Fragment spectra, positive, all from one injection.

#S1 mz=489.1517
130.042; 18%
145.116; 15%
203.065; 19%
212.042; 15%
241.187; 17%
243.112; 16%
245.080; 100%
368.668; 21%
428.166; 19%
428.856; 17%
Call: Composition C28H25O8+; not identified further. A better scan would help confirm this. Some main peaks are unassigned, so the spectrum may be mixed. RT 3.9 min.

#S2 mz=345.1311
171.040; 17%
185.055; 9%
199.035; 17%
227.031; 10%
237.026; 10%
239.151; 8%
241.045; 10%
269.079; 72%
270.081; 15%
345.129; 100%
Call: Tentative composition C17H22NaO6+. RT 3.9 min.

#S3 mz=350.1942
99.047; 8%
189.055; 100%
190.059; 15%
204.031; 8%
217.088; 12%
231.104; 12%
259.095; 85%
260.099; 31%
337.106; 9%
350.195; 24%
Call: Tentative composition C19H28NO5+. A better scan would help confirm this. RT 4.3 min.

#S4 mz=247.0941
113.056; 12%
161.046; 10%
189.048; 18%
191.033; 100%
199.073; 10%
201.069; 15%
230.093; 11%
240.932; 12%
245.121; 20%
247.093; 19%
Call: Ion C14H15O4+, likely [M+H]+ of C14H14O4; structure open. A better scan would help confirm this. Confidence 0.86. RT 4.4 min.
Assigned peaks: m/z 191.033 C10H7O4+ (C4H8 lost); m/z 199.073 C13H11O2+ (CH4O2 lost); m/z 247.093 precursor

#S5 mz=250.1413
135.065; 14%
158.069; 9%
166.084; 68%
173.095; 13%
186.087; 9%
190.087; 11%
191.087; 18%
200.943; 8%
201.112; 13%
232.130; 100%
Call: Tentative composition C14H20NO3+. A better scan would help confirm this. Confidence 0.85. RT 4.5 min.
Assigned peaks: m/z 166.084 C9H12NO2+ (C5H8O lost); m/z 173.095 C12H13O+ (C2H7NO2 lost); m/z 232.130 C14H18NO2+ (H2O lost)

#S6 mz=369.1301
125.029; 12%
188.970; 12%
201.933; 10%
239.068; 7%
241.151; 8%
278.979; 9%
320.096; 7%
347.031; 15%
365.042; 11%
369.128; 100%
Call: Tentative composition C19H22NaO6+. This ion alone may not settle the call. RT 4.5 min.

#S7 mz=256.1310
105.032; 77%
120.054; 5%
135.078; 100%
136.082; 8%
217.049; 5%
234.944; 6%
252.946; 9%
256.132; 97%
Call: Tentative composition C16H18NO2+. A better scan would help confirm this. Confidence 0.81. RT 4.6 min.
Assigned peaks: m/z 105.032 C7H5O+; m/z 135.078 C9H11O+; m/z 256.132 precursor

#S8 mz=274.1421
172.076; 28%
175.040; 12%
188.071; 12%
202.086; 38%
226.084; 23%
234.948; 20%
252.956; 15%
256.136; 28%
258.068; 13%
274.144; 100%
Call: Formula: undetermined. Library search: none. RT 4.7 min.

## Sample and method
Species: Citrus sinensis
Instrument: maXis 4G
Preparation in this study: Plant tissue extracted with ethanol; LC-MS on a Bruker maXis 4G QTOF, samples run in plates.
Genotype: rootstock: Sour Orange
Strain: Parson Brown
Hlb disease rating: 3
Health: Sick
Material: Budwood
Dataset: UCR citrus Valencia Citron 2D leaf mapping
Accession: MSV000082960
